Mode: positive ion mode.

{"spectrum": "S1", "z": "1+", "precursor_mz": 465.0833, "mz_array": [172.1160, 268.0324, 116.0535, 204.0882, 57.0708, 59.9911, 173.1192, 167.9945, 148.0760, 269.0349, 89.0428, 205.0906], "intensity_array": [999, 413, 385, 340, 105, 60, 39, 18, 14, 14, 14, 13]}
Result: Small ions: 57.0708 C4H9+. Tentative formulas, best first: C15H22N4O9PS+ (score 0.09, explains 95%). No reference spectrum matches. tR 37.3 min.

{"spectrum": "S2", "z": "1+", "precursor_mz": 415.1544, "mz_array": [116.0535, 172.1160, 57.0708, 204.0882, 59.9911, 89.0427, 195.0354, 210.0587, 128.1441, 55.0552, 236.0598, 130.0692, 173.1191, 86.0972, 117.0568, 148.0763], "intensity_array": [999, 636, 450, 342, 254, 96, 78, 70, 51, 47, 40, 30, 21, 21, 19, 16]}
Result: Small ions: 128.1441 C8H18N+, 57.0708 C4H9+. Tentative formulas, best first: C18H27N2O7S+ (score 0.48, explains 91%). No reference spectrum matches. tR 39.3 min.

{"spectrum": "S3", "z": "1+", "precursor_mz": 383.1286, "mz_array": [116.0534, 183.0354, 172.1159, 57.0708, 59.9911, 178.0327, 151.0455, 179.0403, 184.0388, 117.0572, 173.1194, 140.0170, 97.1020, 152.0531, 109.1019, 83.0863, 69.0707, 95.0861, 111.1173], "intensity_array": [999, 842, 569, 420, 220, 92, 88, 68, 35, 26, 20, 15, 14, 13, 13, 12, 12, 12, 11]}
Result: Small ions: 57.0708 C4H9+. Formula: undetermined. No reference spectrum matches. tR 41.2 min.

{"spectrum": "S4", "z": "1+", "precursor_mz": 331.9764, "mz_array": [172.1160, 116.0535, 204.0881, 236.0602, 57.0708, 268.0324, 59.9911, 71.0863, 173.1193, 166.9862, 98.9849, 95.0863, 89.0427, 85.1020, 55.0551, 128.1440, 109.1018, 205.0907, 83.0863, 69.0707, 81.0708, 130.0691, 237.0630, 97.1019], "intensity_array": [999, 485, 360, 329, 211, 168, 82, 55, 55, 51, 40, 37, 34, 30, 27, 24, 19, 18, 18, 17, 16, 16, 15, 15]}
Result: Small ions: 71.0863 C5H11+, 57.0708 C4H9+. Formula: undetermined. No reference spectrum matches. tR 41.6 min.

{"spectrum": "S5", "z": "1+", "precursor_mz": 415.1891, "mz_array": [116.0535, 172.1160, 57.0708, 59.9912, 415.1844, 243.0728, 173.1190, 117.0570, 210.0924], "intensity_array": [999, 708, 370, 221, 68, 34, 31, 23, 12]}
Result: Likely formula C18H36N2OS3 ([M+Na]+, ion C18H36N2NaOS3+). Another ion of the same compound would help confirm this. tR 42.0 min.
Peaks: 57.0708 C4H9+; 59.9912 CH2NS+; 116.0535 C5H10NS+; 172.1160 C9H18NS+

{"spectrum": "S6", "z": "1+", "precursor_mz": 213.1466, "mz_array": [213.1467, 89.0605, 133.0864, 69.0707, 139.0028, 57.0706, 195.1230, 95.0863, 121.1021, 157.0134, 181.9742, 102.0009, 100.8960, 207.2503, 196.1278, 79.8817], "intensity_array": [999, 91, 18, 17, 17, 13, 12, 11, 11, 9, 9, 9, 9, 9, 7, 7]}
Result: [M+Na]+ of C10H22O3; best candidate, uncertain: 2-[2-(Hexyloxy)ethoxy]ethanol, CCCCCCOCCOCCO. tR 42.4 min.
Ranked candidates for C10H22O3 [M+Na]+: 0.68 2-[2-(Hexyloxy)ethoxy]ethanol, CCCCCCOCCOCCO; 0.32 other
Peaks: 57.0706 C4H9+; 69.0707 C5H9+; 89.0605 C4H9O2+; 95.0863 C7H11+; 121.1021 C9H13+ (loss of CH9NaO3); 133.0864 C6H13O3+ (loss of C4H9Na); 213.1467 precursor

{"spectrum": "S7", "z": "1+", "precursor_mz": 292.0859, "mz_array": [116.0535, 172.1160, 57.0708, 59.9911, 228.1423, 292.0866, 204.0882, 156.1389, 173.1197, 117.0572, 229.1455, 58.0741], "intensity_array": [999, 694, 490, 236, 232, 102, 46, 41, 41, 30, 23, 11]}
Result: Precursor loses C6H8O6 to 116.0535. Small ions: 57.0708 C4H9+. Tentative formulas, best first: C11H18NO6S+ (score 0.38, explains 75%). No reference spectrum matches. tR 44.1 min.

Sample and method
Source given for the study: environmental samples
Study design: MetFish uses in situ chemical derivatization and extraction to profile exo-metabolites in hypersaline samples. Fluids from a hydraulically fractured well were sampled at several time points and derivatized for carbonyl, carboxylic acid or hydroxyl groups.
This injection: method: hydroxyl derivatization
Project: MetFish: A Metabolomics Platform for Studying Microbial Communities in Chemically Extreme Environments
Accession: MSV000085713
